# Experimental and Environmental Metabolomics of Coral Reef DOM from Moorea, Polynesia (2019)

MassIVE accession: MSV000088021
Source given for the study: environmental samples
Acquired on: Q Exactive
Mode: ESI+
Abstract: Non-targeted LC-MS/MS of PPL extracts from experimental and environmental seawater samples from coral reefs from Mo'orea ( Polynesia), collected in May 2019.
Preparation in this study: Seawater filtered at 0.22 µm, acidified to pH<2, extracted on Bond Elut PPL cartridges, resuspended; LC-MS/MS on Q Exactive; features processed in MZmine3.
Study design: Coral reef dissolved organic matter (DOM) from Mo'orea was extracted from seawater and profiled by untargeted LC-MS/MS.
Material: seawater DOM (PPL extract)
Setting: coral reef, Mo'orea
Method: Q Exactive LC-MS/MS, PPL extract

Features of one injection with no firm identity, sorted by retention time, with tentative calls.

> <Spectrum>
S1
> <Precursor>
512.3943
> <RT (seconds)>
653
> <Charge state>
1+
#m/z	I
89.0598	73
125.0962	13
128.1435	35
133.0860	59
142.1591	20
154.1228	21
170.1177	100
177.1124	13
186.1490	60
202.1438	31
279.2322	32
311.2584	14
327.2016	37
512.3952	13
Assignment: Ion C29H54NO6+, likely [M+H]+ of C29H53NO6; structure open. A better scan would help confirm this. (p = 0.78).
Assigned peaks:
- m/z 512.3952 precursor
- m/z 311.2584 C19H35O3+
- m/z 279.2322 C18H31O2+
- m/z 202.1438 C10H20NO3+
- m/z 186.1490 C10H20NO2+
- m/z 170.1177 C9H16NO2+
- m/z 154.1228 C9H16NO+
- m/z 142.1591 C9H20N+
- m/z 128.1435 C8H18N+
- m/z 125.0962 C8H13O+

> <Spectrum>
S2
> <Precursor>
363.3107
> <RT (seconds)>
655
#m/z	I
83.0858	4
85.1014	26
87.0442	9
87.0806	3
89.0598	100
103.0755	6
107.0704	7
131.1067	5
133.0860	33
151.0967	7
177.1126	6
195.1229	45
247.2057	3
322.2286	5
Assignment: [M+H]+ of C20H42O5; a weak lead is 3,6,9,12-Tetraoxatetracosan-1-ol, CCCCCCCCCCCCOCCOCCOCCOCCO or something close to it. Class: Organooxygen compounds. (p = 0.58).
Possible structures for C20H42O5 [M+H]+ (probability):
- 0.30 3,6,9,12-Tetraoxatetracosan-1-ol, CCCCCCCCCCCCOCCOCCOCCOCCO
- 0.03 2-[2-[2-[2-(3-methylundecoxy)ethoxy]ethoxy]ethoxy]ethanol, CCCCCCCCC(C)CCOCCOCCOCCOCCO
- 0.67 none of these
Assigned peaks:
- m/z 195.1229 C8H19O5+
- m/z 151.0967 C6H15O4+
- m/z 131.1067 C7H15O2+
- m/z 107.0704 C4H11O3+
- m/z 103.0755 C5H11O2+
- m/z 87.0442 C4H7O2+
- m/z 85.1014 C6H13+

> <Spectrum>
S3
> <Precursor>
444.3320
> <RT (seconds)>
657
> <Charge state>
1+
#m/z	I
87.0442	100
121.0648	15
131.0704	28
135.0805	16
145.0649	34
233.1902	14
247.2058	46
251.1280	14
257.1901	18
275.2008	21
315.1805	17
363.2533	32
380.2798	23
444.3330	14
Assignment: The ion is C24H46NO6+. Class: Benzene and substituted derivatives. A better scan would help confirm this. (p = 0.98).
Assigned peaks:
- m/z 444.3330 precursor
- m/z 380.2798 C22H38NO4+ (loss of C2H8O2)
- m/z 363.2533 C22H35O4+ (loss of C2H11NO2)
- m/z 315.1805 C16H27O6+
- m/z 233.1902 C16H25O+
- m/z 145.0649 C10H9O+
- m/z 135.0805 C9H11O+
- m/z 131.0704 C6H11O3+
- m/z 121.0648 C8H9O+
- m/z 87.0442 C4H7O2+
